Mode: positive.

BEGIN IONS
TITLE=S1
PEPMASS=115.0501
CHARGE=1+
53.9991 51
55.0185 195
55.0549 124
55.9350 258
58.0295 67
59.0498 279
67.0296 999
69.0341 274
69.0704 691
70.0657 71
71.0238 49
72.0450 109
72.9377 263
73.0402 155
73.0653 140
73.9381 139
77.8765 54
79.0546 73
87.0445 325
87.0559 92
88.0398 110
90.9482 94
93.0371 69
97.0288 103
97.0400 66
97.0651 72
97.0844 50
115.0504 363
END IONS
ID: Ion formula probably C4H7N2O2+. Retention 3.8 min.

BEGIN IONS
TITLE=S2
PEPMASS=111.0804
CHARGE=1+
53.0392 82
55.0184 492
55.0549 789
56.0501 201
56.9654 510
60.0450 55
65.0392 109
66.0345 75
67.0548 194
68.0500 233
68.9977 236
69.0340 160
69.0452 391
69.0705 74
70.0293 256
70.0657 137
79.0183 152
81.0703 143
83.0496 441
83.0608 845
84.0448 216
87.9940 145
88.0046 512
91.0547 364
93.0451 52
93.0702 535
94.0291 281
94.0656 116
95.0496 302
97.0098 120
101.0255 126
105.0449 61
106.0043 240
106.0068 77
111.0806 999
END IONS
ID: Losses from the precursor: H2O to 93.0702, C2H4 to 83.0496, C3H6 to 69.0340, C4H8 to 55.0184. Fragments with one fitting formula: 95.0496 C6H7O+, 93.0702 C7H9+, 83.0608 C4H7N2+, 83.0496 C5H7O+, 81.0703 C6H9+, 70.0657 C4H8N+, 69.0705 C5H9+, 69.0452 C3H5N2+, 69.0340 C4H5O+, 68.0500 C4H6N+, 67.0548 C5H7+, 66.0345 C4H4N+, 65.0392 C5H5+, 56.0501 C3H6N+, 55.0549 C4H7+, 55.0184 C3H3O+, 53.0392 C4H5+. Commonly read as 70.0657 (proline immonium), though other structures fit. Retention 3.7 min.

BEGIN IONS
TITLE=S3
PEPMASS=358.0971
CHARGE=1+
55.0549 210 C4H7+
56.9654 50
61.0113 138 C2H5S+
69.0340 54 C4H5O+
70.9956 52 C3H3S+
71.9908 519 C2H2NS+
78.9677 42 CH3S2+
85.0111 87 C4H5S+
85.0288 132 C4H5O2+
87.0267 368 C4H7S+
89.0423 52 C4H9S+
97.0287 67 C5H5O2+
128.0528 160 C6H10NS+
130.0321 72 C5H8NOS+
132.0477 999 C5H10NOS+
196.0455 221
241.2238 45
END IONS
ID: [M+H]+ of C12H23NO7S2; a weak lead is CS(=O)CCCCC(=NO)SC1OC(CO)C(O)C(O)C1O or something close to it. Class: Organooxygen compounds. Confidence 0.54. Retention 3.8 min.
Candidates for C12H23NO7S2 [M+H]+, with the chance of each: CS(=O)CCCCC(=NO)SC1OC(CO)C(O)C(O)C1O: 0.40 | other: 0.60

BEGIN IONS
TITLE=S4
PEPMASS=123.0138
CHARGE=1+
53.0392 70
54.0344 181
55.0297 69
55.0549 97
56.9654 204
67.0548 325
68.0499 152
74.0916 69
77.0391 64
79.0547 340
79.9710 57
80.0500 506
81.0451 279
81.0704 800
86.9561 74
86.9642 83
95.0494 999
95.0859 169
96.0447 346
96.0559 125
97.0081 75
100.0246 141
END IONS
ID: Fragments with one fitting formula: 77.0391 C6H5+. Retention 3.7 min.

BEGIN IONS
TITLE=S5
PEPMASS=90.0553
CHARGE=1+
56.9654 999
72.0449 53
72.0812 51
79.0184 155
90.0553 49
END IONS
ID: Ion formula probably C3H8NO2+. Much of the strong signal is not assigned to this ion. Retention 3.7 min.

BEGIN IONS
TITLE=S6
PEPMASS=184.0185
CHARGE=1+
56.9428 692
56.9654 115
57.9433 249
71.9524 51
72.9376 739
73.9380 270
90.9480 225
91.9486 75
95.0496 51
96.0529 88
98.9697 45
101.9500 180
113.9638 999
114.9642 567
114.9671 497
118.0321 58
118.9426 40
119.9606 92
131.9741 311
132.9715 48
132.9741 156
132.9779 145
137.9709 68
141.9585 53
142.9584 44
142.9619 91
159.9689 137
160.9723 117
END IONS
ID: Composition C6H11KNOS+; not identified further. Another ion of the same compound would help confirm this. Much of the strong signal is not assigned to this ion. Retention 3.7 min.

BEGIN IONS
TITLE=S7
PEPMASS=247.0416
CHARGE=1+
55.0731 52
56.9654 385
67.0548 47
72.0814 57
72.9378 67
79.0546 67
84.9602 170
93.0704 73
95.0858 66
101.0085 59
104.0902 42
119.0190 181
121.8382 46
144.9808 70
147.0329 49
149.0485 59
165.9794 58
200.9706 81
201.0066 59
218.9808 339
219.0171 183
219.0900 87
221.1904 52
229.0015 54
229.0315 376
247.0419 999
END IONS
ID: Composition C7H12NaO8+; not identified further. A better scan would help confirm this. Retention 3.8 min.

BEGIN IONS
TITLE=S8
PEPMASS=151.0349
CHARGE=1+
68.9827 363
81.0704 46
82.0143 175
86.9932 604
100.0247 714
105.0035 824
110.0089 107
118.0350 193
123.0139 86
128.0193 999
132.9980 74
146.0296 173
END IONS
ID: Reads as magnesium adduct ion (MgC5H7N2O2+). Confidence 0.59. Retention 3.7 min.

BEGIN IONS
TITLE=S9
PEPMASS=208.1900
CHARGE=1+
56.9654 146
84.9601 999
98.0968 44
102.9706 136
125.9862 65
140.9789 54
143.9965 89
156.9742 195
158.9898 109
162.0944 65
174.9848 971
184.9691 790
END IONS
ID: Likely inorganic or metal-containing ion. Confidence 0.80. Retention 3.8 min.

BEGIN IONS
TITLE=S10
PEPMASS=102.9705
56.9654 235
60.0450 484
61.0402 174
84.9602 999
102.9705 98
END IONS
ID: Reads as calcium adduct ion (CaC2H2NNa+). Confidence 0.59. Retention 3.7 min.

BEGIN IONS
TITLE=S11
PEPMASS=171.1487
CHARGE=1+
55.0185 48 C3H3O+
55.0548 278 C4H7+
60.9582 46
72.0449 999 C3H6NO+ loss of C6H13N
83.0860 234 C6H11+ loss of C3H8N2O
88.9529 244
89.0713 519 C3H9N2O+ loss of C6H10
97.0079 43
102.0221 47
106.9634 47
107.0010 48
130.0167 82
157.0128 51
171.1489 844 C9H19N2O+ (precursor)
END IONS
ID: Likely formula C9H18N2O ([M+H]+, ion C9H19N2O+). Confidence 0.86. Retention 3.7 min.
Candidates for C9H18N2O [M+H]+, with the chance of each: 3-Cyclohexyl-1,1-dimethylurea, CN(C)C(=O)NC1CCCCC1: 0.37 | other: 0.63

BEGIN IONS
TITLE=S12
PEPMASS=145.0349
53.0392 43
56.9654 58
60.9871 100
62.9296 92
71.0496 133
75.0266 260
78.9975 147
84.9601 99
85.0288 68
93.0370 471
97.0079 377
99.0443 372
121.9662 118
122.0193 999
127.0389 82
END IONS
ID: Unknown. Retention 3.7 min.

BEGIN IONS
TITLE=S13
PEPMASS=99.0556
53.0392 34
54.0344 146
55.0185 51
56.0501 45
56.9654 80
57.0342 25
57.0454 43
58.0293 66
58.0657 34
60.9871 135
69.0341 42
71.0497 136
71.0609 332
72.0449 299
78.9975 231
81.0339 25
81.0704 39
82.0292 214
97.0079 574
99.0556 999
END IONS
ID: Likely formula C4H6N2O ([M+H]+, ion C4H7N2O+). Retention 3.7 min.

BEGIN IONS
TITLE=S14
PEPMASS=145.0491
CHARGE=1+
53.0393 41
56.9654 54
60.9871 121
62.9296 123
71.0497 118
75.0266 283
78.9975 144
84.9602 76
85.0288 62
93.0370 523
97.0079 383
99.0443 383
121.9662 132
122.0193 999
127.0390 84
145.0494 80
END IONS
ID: Composition C6H9O4+; not identified further. Much of the strong signal is not assigned to this ion. Retention 3.7 min.

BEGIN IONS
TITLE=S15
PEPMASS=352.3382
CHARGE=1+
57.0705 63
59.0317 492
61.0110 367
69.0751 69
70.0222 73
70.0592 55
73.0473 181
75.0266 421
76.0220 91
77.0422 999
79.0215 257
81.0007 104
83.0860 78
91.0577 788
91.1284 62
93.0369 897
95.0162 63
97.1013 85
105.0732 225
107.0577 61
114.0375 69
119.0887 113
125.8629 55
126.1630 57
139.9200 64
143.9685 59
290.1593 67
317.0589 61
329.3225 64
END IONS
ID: Fragments with one fitting formula: 97.1013 C7H13+, 83.0860 C6H11+, 57.0705 C4H9+. Retention 3.7 min.

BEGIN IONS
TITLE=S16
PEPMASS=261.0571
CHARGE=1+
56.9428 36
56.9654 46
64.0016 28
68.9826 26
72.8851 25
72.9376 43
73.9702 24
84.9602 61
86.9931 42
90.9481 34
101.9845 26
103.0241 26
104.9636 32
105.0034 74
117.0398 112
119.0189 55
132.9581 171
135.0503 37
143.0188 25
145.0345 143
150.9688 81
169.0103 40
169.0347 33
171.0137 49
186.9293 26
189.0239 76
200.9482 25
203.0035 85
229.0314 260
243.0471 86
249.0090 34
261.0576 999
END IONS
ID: Likely formula C8H14O8 ([M+Na]+, ion C8H14NaO8+). Retention 3.7 min.

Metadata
Sample origin: Arabidopsis thaliana
Acquired on: Q Exactive
Study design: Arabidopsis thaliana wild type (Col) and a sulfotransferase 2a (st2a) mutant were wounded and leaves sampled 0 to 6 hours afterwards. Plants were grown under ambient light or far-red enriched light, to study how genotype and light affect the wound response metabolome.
Setting: ambient light
Time: 1 h after wounding
Extract: methanol-water (1:1)
Genotype: wild type (Col)
Treatment: wounding
Method: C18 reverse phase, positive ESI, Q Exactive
Material: leaves
Dataset: Athaliana WT mutant 0-6h positive mode
